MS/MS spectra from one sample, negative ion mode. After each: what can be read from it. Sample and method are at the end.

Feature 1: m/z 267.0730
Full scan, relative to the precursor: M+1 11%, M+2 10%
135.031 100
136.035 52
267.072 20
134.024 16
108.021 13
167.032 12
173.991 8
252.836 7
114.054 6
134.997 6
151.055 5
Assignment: [M-H]- of C10H12N4O5; best candidate, uncertain: Inosine, O=c1nc[nH]c2c1ncn2C1OC(CO)C(O)C1O. Class: Purine nucleosides. Eluted at 3.0 min. CE 15.
Fragment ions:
  108.021 = C4H2N3O-
  134.024 = C7H4NO2-
  135.031 = C5H3N4O-
  267.072 = precursor
Candidates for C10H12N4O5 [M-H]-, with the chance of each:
  Inosine, O=c1nc[nH]c2c1ncn2C1OC(CO)C(O)C1O, p=62%
  2-(hydroxymethyl)-5-(7H-purin-6-yloxy)oxolane-3,4-diol, OCC1OC(Oc2ncnc3nc[nH]c23)C(O)C1O, p=4%
  not listed, p=34%

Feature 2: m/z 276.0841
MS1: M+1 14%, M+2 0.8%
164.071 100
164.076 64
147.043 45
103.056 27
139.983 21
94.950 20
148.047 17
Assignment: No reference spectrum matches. Formula candidates: C10H18N3O2S2- 0.11. Losses from the precursor: C5H7NO3 to 147.043. Eluted at 3.1 min. CE 15.

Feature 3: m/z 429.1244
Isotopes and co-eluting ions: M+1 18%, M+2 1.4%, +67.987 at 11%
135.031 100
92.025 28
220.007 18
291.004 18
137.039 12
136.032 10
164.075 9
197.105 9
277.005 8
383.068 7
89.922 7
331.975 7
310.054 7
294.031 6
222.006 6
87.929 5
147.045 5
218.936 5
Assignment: Likely formula C16H22N4O10 ([M-H]-, ion C16H21N4O10-). Class: Purine nucleosides. This scan alone may not settle the call. Eluted at 3.1 min. CE 15.
Fragment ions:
  92.025 = C4H2N3-
  135.031 = C5H3N4O-
  147.045 = C9H7O2-
  277.005 = C6H5N4O9-
  310.054 = C8H12N3O10-

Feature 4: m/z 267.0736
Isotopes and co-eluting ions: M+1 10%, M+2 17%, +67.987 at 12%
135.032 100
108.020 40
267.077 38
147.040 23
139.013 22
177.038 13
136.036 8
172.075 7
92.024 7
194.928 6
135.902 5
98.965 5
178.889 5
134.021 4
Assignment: [M-H]- of C10H12N4O5, probably Inosine, O=c1nc[nH]c2c1ncn2C1OC(CO)C(O)C1O. Class: Purine nucleosides. Eluted at 2.9 min. CE 15.
Fragment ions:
  108.020 = C4H2N3O-
  135.032 = C5H3N4O- (*n1cnc2c(=O)nc[nH]c21)
Candidates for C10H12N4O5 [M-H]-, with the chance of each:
  Inosine, O=c1nc[nH]c2c1ncn2C1OC(CO)C(O)C1O, p=83%
  Allopurinol riboside, OCC1OC(n2ncc3c(O)ncnc32)C(O)C1O, p=7%
  O=C1NN(C2OC(CO)C(O)C2O)C1=C1N=CC=N1, p=3%
  not listed, p=7%

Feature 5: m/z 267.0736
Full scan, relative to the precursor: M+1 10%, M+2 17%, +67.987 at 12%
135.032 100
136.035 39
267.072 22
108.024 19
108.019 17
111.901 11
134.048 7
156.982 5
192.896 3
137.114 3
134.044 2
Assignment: [M-H]- of C10H12N4O5; best candidate, uncertain: Inosine, O=c1nc[nH]c2c1ncn2C1OC(CO)C(O)C1O. Eluted at 2.9 min. CE 15.
Fragment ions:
  135.032 = C5H3N4O-
  267.072 = precursor
Candidates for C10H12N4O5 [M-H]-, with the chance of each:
  Inosine, O=c1nc[nH]c2c1ncn2C1OC(CO)C(O)C1O, p=61%
  2-(hydroxymethyl)-5-(7H-purin-6-yloxy)oxolane-3,4-diol, OCC1OC(Oc2ncnc3nc[nH]c23)C(O)C1O, p=4%
  not listed, p=35%

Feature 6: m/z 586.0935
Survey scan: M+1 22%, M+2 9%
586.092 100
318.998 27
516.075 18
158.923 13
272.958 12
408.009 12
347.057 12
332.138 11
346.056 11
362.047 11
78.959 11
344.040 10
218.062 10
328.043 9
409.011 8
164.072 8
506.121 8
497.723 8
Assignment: Tentative composition C17H26N5O14P2-. Class: Purine nucleotides. Eluted at 3.1 min. CE 15.
Fragment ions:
  78.959 = O3P-
  164.072 = C9H10NO2-
  586.092 = precursor
Candidates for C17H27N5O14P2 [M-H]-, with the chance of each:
  CC1CC(OP(=O)(O)OP(=O)(O)OCC2OC(n3cnc4c(=O)[nH]c(N)nc43)C(O)C2O)C(O)C(O)C1O, p=19%
  Nc1ncnc2c1ncn2C1OC(COP(=O)(O)CP(=O)(O)OC2OC(CO)C(O)C(O)C2O)C(O)C1O, p=10%
  CCOC1OC(COP(=O)(O)OP(=O)(O)OCC2OC(n3cnc4c(N)ncnc43)C(O)C2O)C(O)C1O, p=7%
  CC1OC(CP(=O)(O)OP(=O)(O)OCC2OC(n3cnc4c(=O)[nH]c(N)nc43)C(O)C2O)C(O)C(O)C1O, p=7%
  Nc1ncnc2c1ncn2C1OC(COP(=O)(O)OP(=O)(O)OC2CC(CO)C(O)C(O)C2O)C(O)C1O, p=6%
  not listed, p=51%

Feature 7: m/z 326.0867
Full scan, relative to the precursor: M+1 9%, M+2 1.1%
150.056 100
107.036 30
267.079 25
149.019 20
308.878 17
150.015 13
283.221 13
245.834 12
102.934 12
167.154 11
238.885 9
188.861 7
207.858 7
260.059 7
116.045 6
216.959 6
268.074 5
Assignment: Tentatively Acetaminophen glucuronide, CC(=O)Nc1ccc(OC2OC(C(=O)O)C(O)C(O)C2O)cc1 or a related isomer (C14H17NO8, [M-H]-). Eluted at 2.9 min. CE 15.
Fragment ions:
  107.036 = C3H7O4-
  150.056 = C8H8NO2-
Candidates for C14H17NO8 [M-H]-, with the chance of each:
  Acetaminophen glucuronide, CC(=O)Nc1ccc(OC2OC(C(=O)O)C(O)C(O)C2O)cc1, p=30%
  not listed, p=70%

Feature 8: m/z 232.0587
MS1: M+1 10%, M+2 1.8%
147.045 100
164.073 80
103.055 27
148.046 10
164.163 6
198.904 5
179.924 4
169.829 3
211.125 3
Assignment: Likely formula C9H11NO2 ([M-H+HCOONa]-, ion C10H11NNaO4-). Another ion of the same compound would help confirm this. Eluted at 3.0 min. CE 15.
Fragment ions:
  103.055 = C8H7-
  147.045 = C9H7O2- (CH4NNaO2 lost)

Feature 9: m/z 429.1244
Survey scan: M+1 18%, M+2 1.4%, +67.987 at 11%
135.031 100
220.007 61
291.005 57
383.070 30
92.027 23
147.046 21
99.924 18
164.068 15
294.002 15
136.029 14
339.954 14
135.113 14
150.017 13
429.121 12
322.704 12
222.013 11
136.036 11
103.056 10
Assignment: Likely formula C16H22N4O10 ([M-H]-, ion C16H21N4O10-). Class: Purine nucleosides. This scan alone may not settle the call. Eluted at 3.1 min. CE 15.
Fragment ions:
  92.027 = C6H4O-•
  103.056 = C8H7-
  135.113 = C5H15N2O2-
  136.029 = C6H4N2O2-•
  147.046 = C9H7O2-
  164.068 = C4H10N3O4-

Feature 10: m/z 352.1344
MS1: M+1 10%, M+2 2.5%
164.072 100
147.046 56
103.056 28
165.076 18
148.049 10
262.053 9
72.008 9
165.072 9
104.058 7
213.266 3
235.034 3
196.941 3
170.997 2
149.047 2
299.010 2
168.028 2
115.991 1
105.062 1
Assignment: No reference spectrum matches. Formula: undetermined. Eluted at 3.0 min. CE 15.

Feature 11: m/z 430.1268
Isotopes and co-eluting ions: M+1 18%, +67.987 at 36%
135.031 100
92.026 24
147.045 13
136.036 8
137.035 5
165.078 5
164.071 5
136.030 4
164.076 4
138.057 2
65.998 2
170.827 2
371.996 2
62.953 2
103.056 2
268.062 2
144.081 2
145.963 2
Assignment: Likely formula C16H22N4O10 ([M-H]-, ion C16H21N4O10-). What was isolated is the M+1 isotope of that ion. Eluted at 2.9 min. CE 15.

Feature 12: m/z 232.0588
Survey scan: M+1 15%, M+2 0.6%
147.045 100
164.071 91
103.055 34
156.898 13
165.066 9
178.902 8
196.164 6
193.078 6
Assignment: Likely formula C9H11NO2 ([M-H+HCOONa]-, ion C10H11NNaO4-). Another ion of the same compound would help confirm this. Eluted at 2.9 min. CE 15.
Fragment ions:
  103.055 = C8H7-
  147.045 = C9H7O2- (CH4NNaO2 lost)
  164.071 = C9H10NO2- (CHNaO2 lost)

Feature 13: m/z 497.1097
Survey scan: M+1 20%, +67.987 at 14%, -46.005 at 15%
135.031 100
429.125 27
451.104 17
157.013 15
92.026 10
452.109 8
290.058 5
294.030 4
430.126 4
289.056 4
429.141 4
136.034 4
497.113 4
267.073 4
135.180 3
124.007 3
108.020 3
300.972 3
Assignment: Tentative composition C17H22N4NaO12-. Another ion of the same compound would help confirm this. Eluted at 2.9 min. CE 15.
Fragment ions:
  92.026 = C4H2N3-
  135.031 = C5H3N4O-
  497.113 = precursor

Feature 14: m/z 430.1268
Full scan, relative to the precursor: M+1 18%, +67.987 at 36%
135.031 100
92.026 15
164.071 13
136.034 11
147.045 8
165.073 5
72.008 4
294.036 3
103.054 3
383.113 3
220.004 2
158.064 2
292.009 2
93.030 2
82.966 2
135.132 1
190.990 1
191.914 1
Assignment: Likely formula C16H22N4O10 ([M-H]-, ion C16H21N4O10-). What was isolated is the M+1 isotope of that ion. Eluted at 2.9 min. CE 15.

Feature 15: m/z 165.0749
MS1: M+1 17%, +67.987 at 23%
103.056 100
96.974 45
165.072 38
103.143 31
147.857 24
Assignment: Likely formula C9H11NO2 ([M-H]-, ion C9H10NO2-). What was isolated is the M+1 isotope of that ion. Eluted at 3.0 min. CE 15.

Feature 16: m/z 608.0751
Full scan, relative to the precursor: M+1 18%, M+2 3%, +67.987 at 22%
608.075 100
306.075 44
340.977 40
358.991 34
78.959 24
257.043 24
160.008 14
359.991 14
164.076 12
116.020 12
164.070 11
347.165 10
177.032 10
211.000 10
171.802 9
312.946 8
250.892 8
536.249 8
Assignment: Likely formula C17H27N5O14P2 ([M+Na-2H]-, ion C17H25N5NaO14P2-). Class: Purine nucleotides. Another ion of the same compound would help confirm this. Eluted at 3.1 min. CE 15.
Fragment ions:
  78.959 = O3P-
  608.075 = precursor

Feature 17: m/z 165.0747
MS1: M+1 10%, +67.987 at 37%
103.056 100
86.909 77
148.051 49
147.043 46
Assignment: Ion formula C9H10NO2-; adduct and structure open. What was isolated is the M+1 isotope of that ion. Eluted at 3.1 min. CE 15.

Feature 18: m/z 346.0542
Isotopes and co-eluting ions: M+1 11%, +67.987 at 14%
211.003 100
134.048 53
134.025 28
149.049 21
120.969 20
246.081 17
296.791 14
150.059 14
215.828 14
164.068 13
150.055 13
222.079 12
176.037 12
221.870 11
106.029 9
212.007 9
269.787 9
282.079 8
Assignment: Tentative composition C10H13N5O7P-. Eluted at 2.8 min. CE 15.
Fragment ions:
  106.029 = C6H4NO-
  120.969 = C2H2O4P-
  134.048 = C5H4N5-
  164.068 = C4H10N3O4-

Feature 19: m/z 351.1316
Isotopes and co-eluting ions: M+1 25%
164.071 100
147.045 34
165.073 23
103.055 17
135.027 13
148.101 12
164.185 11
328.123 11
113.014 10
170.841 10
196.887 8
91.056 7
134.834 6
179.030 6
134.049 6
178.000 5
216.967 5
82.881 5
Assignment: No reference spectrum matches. Formula candidates: C18H18F3N2O2- 0.15. Eluted at 2.9 min. CE 15.

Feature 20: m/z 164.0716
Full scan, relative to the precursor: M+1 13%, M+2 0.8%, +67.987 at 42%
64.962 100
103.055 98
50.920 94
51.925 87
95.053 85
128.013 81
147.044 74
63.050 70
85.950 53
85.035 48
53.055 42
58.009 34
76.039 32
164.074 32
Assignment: Ion formula C9H10NO2-; adduct and structure open. This scan alone may not settle the call. Some main peaks are unassigned, so the spectrum may be mixed. Eluted at 2.9 min. CE 15.

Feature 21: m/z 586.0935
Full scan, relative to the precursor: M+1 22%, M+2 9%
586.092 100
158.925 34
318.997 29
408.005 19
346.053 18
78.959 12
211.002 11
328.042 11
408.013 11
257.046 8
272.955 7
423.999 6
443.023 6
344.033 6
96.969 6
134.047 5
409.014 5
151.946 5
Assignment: Ion formula C17H26N5O14P2-; adduct and structure open. Class: Purine nucleotides. Eluted at 3.1 min. CE 15.
Fragment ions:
  78.959 = O3P-
  96.969 = H2O4P-
  586.092 = precursor

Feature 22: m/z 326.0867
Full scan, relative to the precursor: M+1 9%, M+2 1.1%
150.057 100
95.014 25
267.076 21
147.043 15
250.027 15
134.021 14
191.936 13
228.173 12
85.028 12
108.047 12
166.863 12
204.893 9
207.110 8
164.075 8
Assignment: Tentatively Acetaminophen glucuronide, CC(=O)Nc1ccc(OC2OC(C(=O)O)C(O)C(O)C2O)cc1 or a related isomer (C14H17NO8, [M-H]-). Eluted at 2.9 min. CE 15.
Fragment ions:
  95.014 = C5H3O2-
  150.057 = C8H8NO2-
  267.076 = C12H13NO6-•
Candidates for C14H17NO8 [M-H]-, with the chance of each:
  Acetaminophen glucuronide, CC(=O)Nc1ccc(OC2OC(C(=O)O)C(O)C(O)C2O)cc1, p=10%
  CC(=O)Nc1ccccc1OC1OC(C(=O)O)C(O)C(O)C1O, p=4%
  not listed, p=86%

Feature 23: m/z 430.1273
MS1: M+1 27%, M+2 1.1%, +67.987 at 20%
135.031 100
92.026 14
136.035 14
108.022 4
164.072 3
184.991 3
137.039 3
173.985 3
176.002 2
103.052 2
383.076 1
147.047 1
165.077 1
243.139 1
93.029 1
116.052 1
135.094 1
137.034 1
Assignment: Likely formula C16H22N4O10 ([M-H]-, ion C16H21N4O10-). Class: Purine nucleosides. What was isolated is the M+1 isotope of that ion. Eluted at 3.0 min. CE 15.

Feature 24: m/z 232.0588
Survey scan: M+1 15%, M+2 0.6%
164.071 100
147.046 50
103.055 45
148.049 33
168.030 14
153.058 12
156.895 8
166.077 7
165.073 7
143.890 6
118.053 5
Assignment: Likely formula C9H11NO2 ([M-H+HCOONa]-, ion C10H11NNaO4-). Another ion of the same compound would help confirm this. Eluted at 2.9 min. CE 15.
Fragment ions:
  103.055 = C8H7-
  147.046 = C9H7O2- (CH4NNaO2 lost)
  164.071 = C9H10NO2- (CHNaO2 lost)
  168.030 = C7H6NO4- (C3H5Na lost)

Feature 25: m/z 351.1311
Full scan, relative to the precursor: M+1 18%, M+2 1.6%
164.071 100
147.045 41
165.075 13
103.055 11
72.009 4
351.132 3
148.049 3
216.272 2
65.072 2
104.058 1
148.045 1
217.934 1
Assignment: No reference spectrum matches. Formula candidates: C15H19N4O6- 0.14. Eluted at 3.0 min. CE 15.

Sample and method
Mass spectrometer: Waters SYNAPT G2-S
